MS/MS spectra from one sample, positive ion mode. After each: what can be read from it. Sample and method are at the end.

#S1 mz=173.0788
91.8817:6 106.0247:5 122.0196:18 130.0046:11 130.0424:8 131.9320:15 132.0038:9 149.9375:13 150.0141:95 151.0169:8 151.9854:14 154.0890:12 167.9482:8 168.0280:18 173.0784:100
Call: Best ion formula, uncertain: C6H14NaO4+. The call may need more than this one scan. Some main peaks are unassigned, so the spectrum may be mixed. tR 291 s.

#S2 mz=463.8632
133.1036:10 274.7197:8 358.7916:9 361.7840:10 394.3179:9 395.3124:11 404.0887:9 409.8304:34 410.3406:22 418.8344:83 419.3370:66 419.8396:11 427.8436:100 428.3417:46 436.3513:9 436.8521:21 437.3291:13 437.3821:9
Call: Mass differences fit HCN to 436.8521, 3 H2O to 409.8304. tR 322 s.

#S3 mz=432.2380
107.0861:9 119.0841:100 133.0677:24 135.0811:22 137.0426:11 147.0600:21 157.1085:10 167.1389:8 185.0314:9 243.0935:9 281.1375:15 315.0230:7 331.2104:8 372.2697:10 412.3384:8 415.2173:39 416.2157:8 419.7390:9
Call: Ion formula C24H34NO6+; adduct and structure open. tR 347 s.

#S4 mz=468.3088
124.9991:7[C2H6O4P+] 184.0730:100[C5H15NO4P+] 468.3090:56[precursor]
Call: Ion formula C22H47NO7P+; adduct and structure open. This scan alone may not settle the call. Estimated probability 0.96. tR 371 s.

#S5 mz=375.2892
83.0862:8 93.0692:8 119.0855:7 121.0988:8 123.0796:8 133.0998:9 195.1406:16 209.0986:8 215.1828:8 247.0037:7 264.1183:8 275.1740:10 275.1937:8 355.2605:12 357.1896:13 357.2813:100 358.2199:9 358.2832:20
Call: Ion formula C24H39O3+; adduct and structure open. tR 377 s.

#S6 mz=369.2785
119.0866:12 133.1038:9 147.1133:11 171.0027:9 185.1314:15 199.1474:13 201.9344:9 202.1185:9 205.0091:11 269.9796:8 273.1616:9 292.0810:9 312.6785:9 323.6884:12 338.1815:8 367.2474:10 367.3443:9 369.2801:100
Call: Best ion formula, uncertain: C25H37O2+. This scan alone may not settle the call. tR 379 s.

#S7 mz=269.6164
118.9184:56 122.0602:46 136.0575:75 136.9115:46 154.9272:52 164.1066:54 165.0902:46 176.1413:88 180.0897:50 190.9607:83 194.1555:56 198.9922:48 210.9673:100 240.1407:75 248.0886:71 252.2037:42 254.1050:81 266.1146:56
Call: No confident match or formula. tR 389 s.

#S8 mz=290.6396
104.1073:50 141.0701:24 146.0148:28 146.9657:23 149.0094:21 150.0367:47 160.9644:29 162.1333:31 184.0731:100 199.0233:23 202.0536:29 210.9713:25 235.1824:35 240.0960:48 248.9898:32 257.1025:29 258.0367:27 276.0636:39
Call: No annotation. tR 391 s.

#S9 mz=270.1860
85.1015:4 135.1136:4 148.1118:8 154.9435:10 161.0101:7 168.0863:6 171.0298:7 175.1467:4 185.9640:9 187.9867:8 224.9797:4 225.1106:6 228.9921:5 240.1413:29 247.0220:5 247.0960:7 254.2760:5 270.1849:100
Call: By mass alone: 148.1118 C10H14N+, 85.1015 C6H13+. tR 392 s.

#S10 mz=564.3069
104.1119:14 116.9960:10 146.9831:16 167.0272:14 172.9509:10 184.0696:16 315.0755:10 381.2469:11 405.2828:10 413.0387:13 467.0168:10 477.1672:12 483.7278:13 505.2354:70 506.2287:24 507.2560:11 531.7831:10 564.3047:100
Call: Best ion formula, uncertain: C28H48NNaO7P+. tR 393 s.

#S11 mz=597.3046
81.0685:4 155.0120:5 173.0216:5[C3H10O6P+] 263.2350:3 317.0659:6[C16H13O7+] 335.0767:4 337.2740:100[C21H37O3+] 338.2790:12 339.2828:3 561.2814:7[C27H46O10P+] 579.2903:14 580.2919:4
Call: A weak lead: LPI 18:2, C27H49O12P, [M+H]+. Estimated probability 0.58. tR 404 s.

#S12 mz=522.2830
106.0521:6 125.0008:5[C2H6O4P+] 167.9814:4 184.0132:4 184.0734:100[C5H15NO4P+] 185.0693:4 337.2751:41 338.2812:4 350.2662:7 385.2731:8 417.2365:5 478.3076:5 481.2346:7 502.3456:4 504.2711:10[C24H43NO8P+] 507.5012:4 520.3425:45 522.2799:44[precursor]
Call: Likely the lipid LPS 18:2 (C24H44NO9P, [M+H]+). Estimated probability 0.87. tR 411 s.

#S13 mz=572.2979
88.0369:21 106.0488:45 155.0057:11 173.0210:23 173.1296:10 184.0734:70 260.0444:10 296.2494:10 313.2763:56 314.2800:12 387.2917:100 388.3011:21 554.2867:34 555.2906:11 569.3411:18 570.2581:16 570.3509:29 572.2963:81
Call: Best ion formula, uncertain: C28H47NO9P+. This scan alone may not settle the call. tR 426 s.

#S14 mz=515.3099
86.0963:25[C5H12N+] 104.1076:32[C5H14NO+] 125.0019:11 140.0667:28 146.9823:37 184.0156:9[C7H7NO3P+] 184.0733:100[C5H15NO4P+] 198.9657:10 239.1260:10 313.2733:42[C19H37O3+] 314.2837:23 367.2687:10 408.1249:9 459.2501:26 467.2053:9 475.4839:9 512.3785:10 513.3077:12
Call: A weak lead: PC 14:0;O, C22H44NO9P, [M+NH4]+. Estimated probability 0.59. tR 426 s.

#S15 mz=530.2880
103.0386:11[C4H7O3+] 119.0830:8 157.0510:14 176.9937:5 184.0722:8 195.0048:11[C5H8O6P+] 203.1777:10 221.0717:5 228.9822:7 337.2743:15[C21H37O3+] 338.2781:5 361.2726:15[C23H37O3+] 387.2817:6 389.2693:100[C24H37O4+] 390.2733:15 391.2708:7 511.0200:7 530.2859:33[precursor]
Call: Best ion formula, uncertain: C26H45NO8P+. Likely class: Glycerophospholipids. Estimated probability 0.79. tR 431 s.

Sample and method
Source: Mus musculus
MS platform: Bruker impact HD (Q-TOF)
Preparation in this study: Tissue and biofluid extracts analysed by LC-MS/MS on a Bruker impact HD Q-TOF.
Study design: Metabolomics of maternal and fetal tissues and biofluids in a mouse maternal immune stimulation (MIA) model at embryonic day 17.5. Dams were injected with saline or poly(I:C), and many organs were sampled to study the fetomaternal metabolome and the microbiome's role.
Material: maternal small intestine
Time: embryonic day 17.5
Treatment: saline (vehicle control)
Study: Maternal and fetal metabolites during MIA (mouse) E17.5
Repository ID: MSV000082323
